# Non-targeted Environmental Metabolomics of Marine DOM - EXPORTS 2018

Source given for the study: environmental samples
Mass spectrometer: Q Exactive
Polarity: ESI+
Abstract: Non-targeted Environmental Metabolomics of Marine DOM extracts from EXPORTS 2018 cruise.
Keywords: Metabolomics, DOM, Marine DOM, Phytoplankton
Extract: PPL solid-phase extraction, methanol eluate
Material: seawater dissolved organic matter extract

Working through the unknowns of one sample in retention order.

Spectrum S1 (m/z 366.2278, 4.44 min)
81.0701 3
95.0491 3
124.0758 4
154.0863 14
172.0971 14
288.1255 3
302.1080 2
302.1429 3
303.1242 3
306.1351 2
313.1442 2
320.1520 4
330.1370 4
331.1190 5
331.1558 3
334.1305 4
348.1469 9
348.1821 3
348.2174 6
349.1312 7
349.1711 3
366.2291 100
Best ion formula, uncertain: C20H32NO5+.

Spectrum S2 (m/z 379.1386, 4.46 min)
95.0493 13 C6H7O+
187.1117 14 C13H15O+
201.0919 15 C13H13O2+
227.1070 20 C15H15O2+
241.1227 20 C16H17O2+
245.1171 14 C15H17O3+
255.1377 14 C17H19O2+
269.1172 18 C17H17O3+
273.1132 17 C16H17O4+
287.1292 17
297.1131 17 C18H17O4+ loss of CH6O4
297.1487 18
301.1102 15
315.1236 30 C18H19O5+ loss of CH2O2 + H2O
315.1596 20
333.1353 27
343.1202 18
343.1571 20
347.1228 37
361.1302 48
361.1694 34
379.1398 100 C19H23O8+ precursor
The ion is C19H23O8+.

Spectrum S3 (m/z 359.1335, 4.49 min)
93.0701 20 C7H9+
95.0492 26 C6H7O+
100.0758 28
109.0650 26 C7H9O+
119.0858 25 C9H11+
123.0807 23
133.1017 23 C10H13+
145.1013 23 C11H13+
147.0807 21 C10H11O+
155.0703 25 C8H11O3+
161.0960 23 C11H13O+
189.0913 27 C12H13O2+
193.0863 20 C11H13O3+
217.0865 24 C13H13O3+
235.0956 22 C13H15O4+
263.0891 22
279.2075 32
296.1208 20
324.1148 43
324.1516 24
341.1124 23
359.1290 100
Best ion formula, uncertain: C16H23O9+. A better scan would help confirm this.

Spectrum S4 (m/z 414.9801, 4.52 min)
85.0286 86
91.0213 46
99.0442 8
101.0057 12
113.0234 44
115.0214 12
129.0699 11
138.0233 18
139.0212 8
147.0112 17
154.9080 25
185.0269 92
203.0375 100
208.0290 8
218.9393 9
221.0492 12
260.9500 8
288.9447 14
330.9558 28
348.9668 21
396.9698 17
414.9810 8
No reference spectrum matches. Formula: undetermined. Mass differences fit H2O to 396.9698. By mass alone: 129.0699 C10H9+, 113.0234 C5H5O3+, 99.0442 C5H7O2+, 85.0286 C4H5O2+.

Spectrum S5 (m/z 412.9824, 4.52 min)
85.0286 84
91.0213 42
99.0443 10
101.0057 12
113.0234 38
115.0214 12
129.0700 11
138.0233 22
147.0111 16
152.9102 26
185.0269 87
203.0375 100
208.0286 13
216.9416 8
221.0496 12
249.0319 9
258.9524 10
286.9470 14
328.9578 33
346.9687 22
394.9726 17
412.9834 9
Likely metal adduct ion.

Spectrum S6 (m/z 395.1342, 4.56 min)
199.1117 18 C14H15O+
201.0916 18 C13H13O2+
215.1074 19 C14H15O2+
243.1018 20 C15H15O3+
257.1176 22 C16H17O3+
271.1004 18
271.1308 21
285.1129 25 C17H17O4+
285.1488 19
299.1283 18 C18H19O4+ loss of CH4O5
303.1238 22 C17H19O5+ loss of C2H4O4
313.1076 22 C18H17O5+ loss of CH6O4
313.1439 34
331.1180 36 C18H19O6+ loss of CH2O2 + H2O
331.1546 30
341.1394 21
349.1291 34 C18H21O7+ loss of CH2O2
359.1120 23 C19H19O7+ loss of 2 H2O
359.1501 31
377.1240 30 C19H21O8+ loss of H2O
377.1622 51
395.1317 100 C19H23O9+ precursor
Likely formula C19H22O9 ([M+H]+, ion C19H23O9+).

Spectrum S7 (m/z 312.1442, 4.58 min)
119.0856 16 C9H11+
124.0758 56 C7H10NO+
125.0836 82
142.0864 35 C7H12NO2+
182.0445 27 C8H8NO4+
200.0553 14 C8H10NO5+
203.1068 19 C13H15O2+
205.1224 21 C13H17O2+
231.1019 24 C14H15O3+ loss of CH7NO3
234.1122 20 C13H16NO3+ loss of C2H6O3
248.1294 33
249.1120 31 C14H17O4+ loss of CH5NO2
251.9883 100
252.1232 15 C13H18NO4+ loss of C2H4O2
276.1241 31 C15H18NO4+ loss of 2 H2O
277.1074 51 C15H17O5+ loss of H2O + NH3
277.1433 22
280.1181 28 C14H18NO5+ loss of CH4O
294.1344 70 C15H20NO5+ loss of H2O
295.1180 58 C15H19O6+ loss of NH3
295.1551 21
312.1450 92 C15H22NO6+ precursor
Best ion formula, uncertain: C15H22NO6+.

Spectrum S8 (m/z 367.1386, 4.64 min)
171.1169 17 C13H15+
173.0960 23 C12H13O+
187.1121 18 C13H15O+
201.0908 20 C13H13O2+
215.1069 23 C14H15O2+
229.1225 21 C15H17O2+
243.1010 25 C15H15O3+
257.1172 33 C16H17O3+
261.1127 19 C15H17O4+
275.1281 25 C16H19O4+ loss of C2H4O4
285.1121 29 C17H17O4+ loss of CH6O4
285.1485 21
289.1084 22
303.1234 48 C17H19O5+ loss of CH2O2 + H2O
303.1594 18
321.1342 28 C17H21O6+ loss of CH2O2
331.1179 30 C18H19O6+ loss of 2 H2O
331.1543 22
335.1216 20
349.1302 49
349.1678 20
367.1374 100 C18H23O8+ precursor
Likely formula C18H22O8 ([M+H]+, ion C18H23O8+).

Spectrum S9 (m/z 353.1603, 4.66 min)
171.1169 25 C13H15+
173.0960 28 C12H13O+
189.0910 24 C12H13O2+
201.0908 29 C13H13O2+
203.1067 25 C13H15O2+
215.1071 34 C14H15O2+
229.1221 35 C15H17O2+
243.1014 26 C15H15O3+
243.1386 27 C16H19O2+
257.1162 24
261.1109 27
271.1328 41 C17H19O3+ loss of CH6O4
289.1088 38
289.1440 57 C17H21O4+ loss of CH2O2 + H2O
307.1186 35 C16H19O6+ loss of C2H6O
307.1560 25
317.1023 24
317.1392 47 C18H21O5+ loss of 2 H2O
335.1128 44
335.1511 64
336.1457 30
353.1608 100 C18H25O7+ precursor
Likely formula C18H24O7 ([M+H]+, ion C18H25O7+). A better scan would help confirm this.
Chance of each structure for C18H24O7 [M+H]+: CC(O)C1OC(=O)CC2C1CC1OC(=O)C3(C)C(O)C4OC4C2(C)C13 (in silico) (0.04) | C=C(C)C1C2OC(=O)C1C1(O)C3OC3C3(CCC(C)(O)O3)C1(C)C2O (0.04) | CC1C(=O)OC2CC34C5CC(C(C)(C)C)C3C(O)OC4(C(=O)O5)C21O (0.03) | not listed (0.89)

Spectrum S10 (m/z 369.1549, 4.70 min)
98.0964 100
99.0997 88
177.0908 34 C11H13O2+
203.1066 31 C13H15O2+
217.1220 29 C14H17O2+
227.1071 33 C15H15O2+
231.1019 31 C14H15O3+
241.1237 29
241.1626 71
245.1171 47 C15H17O3+
259.1331 41 C16H19O3+
273.1121 33 C16H17O4+ loss of C2H8O4
287.1277 53 C17H19O4+ loss of CH6O4
291.1231 31 C16H19O5+ loss of C2H6O3
305.1383 62 C17H21O5+ loss of CH2O2 + H2O
315.1224 29 C18H19O5+ loss of 3 H2O
323.1502 29
333.1337 52 C18H21O6+ loss of 2 H2O
334.1333 31
351.1444 65 C18H23O7+ loss of H2O
352.1436 34
369.1530 86 C18H25O8+ precursor
Likely formula C18H24O8 ([M+H]+, ion C18H25O8+). A better scan would help confirm this.

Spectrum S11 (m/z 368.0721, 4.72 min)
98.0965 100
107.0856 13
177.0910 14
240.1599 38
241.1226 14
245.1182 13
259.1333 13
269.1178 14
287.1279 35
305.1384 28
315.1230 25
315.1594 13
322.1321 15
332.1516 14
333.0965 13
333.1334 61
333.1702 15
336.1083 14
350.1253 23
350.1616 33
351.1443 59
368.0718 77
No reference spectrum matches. Formula: undetermined. By mass alone: 107.0856 C8H11+, 98.0965 C6H12N+.

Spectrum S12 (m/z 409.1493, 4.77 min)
95.0494 17 C6H7O+
173.0963 17 C12H13O+
199.1116 16 C14H15O+
239.1072 16 C16H15O2+
241.1226 17 C16H17O2+
243.1015 16 C15H15O3+
253.1224 16 C17H17O2+
257.1176 20 C16H17O3+
271.1323 18 C17H19O3+
285.1125 22 C17H17O4+
299.1283 29 C18H19O4+
317.1391 20 C18H21O5+ loss of C2H4O4
327.1223 25 C19H19O5+ loss of CH6O4
327.1591 23
331.1195 18
345.1339 35 C19H21O6+ loss of CH2O2 + H2O
363.1429 23 C19H23O7+ loss of CH2O2
373.1240 21
373.1693 25
391.1362 45
391.1798 21
409.1484 100 C20H25O9+ precursor
The ion is C20H25O9+.

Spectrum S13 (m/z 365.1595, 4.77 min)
157.1013 17 C12H13+
171.1167 18 C13H15+
173.0961 17 C12H13O+
199.1120 18 C14H15O+
213.0912 16 C14H13O2+
213.1271 17 C15H17O+
241.1226 25 C16H17O2+
255.1381 24 C17H19O2+
259.1308 19
273.1142 20
273.1492 18 C17H21O3+ loss of C2H4O4
283.1333 24 C18H19O3+ loss of CH6O4
287.1292 17
301.1098 26
301.1439 39 C18H21O4+ loss of CH2O2 + H2O
319.1186 20 C17H19O6+ loss of C2H6O
319.1550 23 C18H23O5+ loss of CH2O2
329.1393 36 C19H21O5+ loss of 2 H2O
333.1436 23
347.1142 27
347.1519 51
365.1613 100 C19H25O7+ precursor
Likely formula C19H24O7 ([M+H]+, ion C19H25O7+).

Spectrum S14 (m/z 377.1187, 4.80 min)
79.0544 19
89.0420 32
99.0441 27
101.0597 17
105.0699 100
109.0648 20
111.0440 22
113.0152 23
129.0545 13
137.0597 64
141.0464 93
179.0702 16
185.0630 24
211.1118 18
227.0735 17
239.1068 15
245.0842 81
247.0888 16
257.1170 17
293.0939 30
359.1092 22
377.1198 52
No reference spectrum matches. Formula: undetermined. Mass differences fit H2O to 359.1092. By mass alone: 129.0545 C6H9O3+, 111.0440 C6H7O2+, 109.0648 C7H9O+, 105.0699 C8H9+, 101.0597 C5H9O2+, 99.0441 C5H7O2+, 79.0544 C6H7+.

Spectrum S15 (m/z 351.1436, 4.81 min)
157.1013 18 C12H13+
171.1170 14 C13H15+
173.0960 17 C12H13O+
185.0961 16 C13H13O+
189.0909 14 C12H13O2+
199.1117 18 C14H15O+
203.1063 14 C13H15O2+
227.1069 19 C15H15O2+
241.1224 24 C16H17O2+
245.1165 24 C15H17O3+
259.1332 21 C16H19O3+ loss of C2H4O4
269.1173 18 C17H17O3+ loss of CH6O4
273.1134 20
287.1284 45 C17H19O4+ loss of CH2O2 + H2O
291.1246 14
305.1392 31 C17H21O5+ loss of CH2O2
315.1228 23 C18H19O5+ loss of 2 H2O
315.1594 15
319.1277 19
333.1351 44
333.1729 16
351.1444 100 C18H23O7+ precursor
Likely formula C18H22O7 ([M+H]+, ion C18H23O7+).

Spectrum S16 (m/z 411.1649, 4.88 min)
157.1010 7 C12H13+
173.0960 7 C12H13O+
213.0913 7 C14H13O2+
241.1223 8 C16H17O2+
245.1175 7 C15H17O3+
263.0905 10 C14H15O5+
269.1181 8 C17H17O3+
283.1331 8 C18H19O3+
287.1286 10 C17H19O4+
301.1083 7
301.1448 8
311.1287 7 C19H19O4+
315.1240 9
329.1395 14 C19H21O5+ loss of CH6O4
333.1346 8
347.1502 11 C19H23O6+ loss of CH2O2 + H2O
357.1321 8
375.1456 15
376.1437 7
393.1567 15
394.1537 7
411.1647 100 C20H27O9+ precursor
Likely formula C20H26O9 ([M+H]+, ion C20H27O9+).

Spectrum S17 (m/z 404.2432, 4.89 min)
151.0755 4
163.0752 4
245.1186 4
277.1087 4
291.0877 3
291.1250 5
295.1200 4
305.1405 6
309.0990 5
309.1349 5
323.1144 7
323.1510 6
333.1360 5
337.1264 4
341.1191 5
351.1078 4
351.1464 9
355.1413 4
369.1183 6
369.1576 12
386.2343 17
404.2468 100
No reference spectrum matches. Formula: undetermined. By mass alone: 151.0755 C9H11O2+.

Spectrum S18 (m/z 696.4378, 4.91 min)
87.0441 13 C4H7O2+
89.0598 100 C4H9O2+ from *CCOCCO
96.9068 2
107.0711 2
119.0488 2
131.0705 4
133.0860 63 C6H13O3+ from *CCOCCOCCO
175.0970 4 C8H15O4+
177.1127 20 C8H17O4+ from *CCOCCOCCOCCO
209.8440 2
217.0852 2
221.1390 4
258.1797 2
466.5103 2
496.6734 2
531.5192 2
625.6488 2
679.4109 3
[M+NH4]+ of C30H62O16, probably HO-PEG15-OH, OCCOCCOCCOCCOCCOCCOCCOCCOCCOCCOCCOCCOCCOCCOCCO. Class: Organooxygen compounds.
Chance of each structure for C30H62O16 [M+NH4]+: HO-PEG15-OH, OCCOCCOCCOCCOCCOCCOCCOCCOCCOCCOCCOCCOCCOCCOCCO (0.89) | not listed (0.11)

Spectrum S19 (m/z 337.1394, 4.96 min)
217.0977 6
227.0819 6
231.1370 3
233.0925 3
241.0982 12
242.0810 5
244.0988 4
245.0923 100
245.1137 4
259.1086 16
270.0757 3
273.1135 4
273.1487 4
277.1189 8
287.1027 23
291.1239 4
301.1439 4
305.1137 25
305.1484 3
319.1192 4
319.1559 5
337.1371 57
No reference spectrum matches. Tentative formulas, best first: C16H21N2O6+, score 0.50. Mass differences fit CH4O to 305.1137.

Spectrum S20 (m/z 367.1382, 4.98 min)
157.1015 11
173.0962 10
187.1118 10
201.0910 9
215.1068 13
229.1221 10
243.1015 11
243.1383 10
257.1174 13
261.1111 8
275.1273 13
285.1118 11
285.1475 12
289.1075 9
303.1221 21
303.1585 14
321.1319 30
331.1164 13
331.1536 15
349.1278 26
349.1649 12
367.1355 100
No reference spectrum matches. Formula: undetermined. Mass differences fit H2O to 349.1278, 2 H2O to 331.1164, CH2O2 to 321.1319, CH2O2 + H2O to 303.1221. By mass alone: 157.1015 C12H13+.

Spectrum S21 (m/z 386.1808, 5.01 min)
203.1069 17 C13H15O2+
231.1021 17
245.1171 20 C15H17O3+
259.1329 26 C16H19O3+
263.1278 19 C15H19O4+
273.1133 21
277.1446 20 C16H21O4+
287.1288 37 C17H19O4+ loss of CH9NO4
291.1238 26 C16H19O5+ loss of C2H9NO3
305.1395 63 C17H21O5+ loss of CH7NO3
309.1352 17
315.1239 24 C18H19O5+ loss of H9NO3
319.1189 18
323.1130 20 C16H19O7+ loss of C2H9NO
323.1504 47
333.1345 68 C18H21O6+ loss of 2 H2O + NH3
333.1716 24
337.1299 21
351.1073 22
351.1452 100
351.1812 16
369.1550 51 C18H25O8+ loss of NH3
Likely formula C18H24O8 ([M+NH4]+, ion C18H28NO8+).

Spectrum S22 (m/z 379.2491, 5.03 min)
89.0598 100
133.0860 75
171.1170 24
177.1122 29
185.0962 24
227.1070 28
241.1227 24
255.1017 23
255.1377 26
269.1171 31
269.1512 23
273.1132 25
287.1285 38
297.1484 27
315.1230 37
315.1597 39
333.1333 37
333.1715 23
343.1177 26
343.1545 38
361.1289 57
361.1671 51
Best ion formula, uncertain: C22H35O5+.
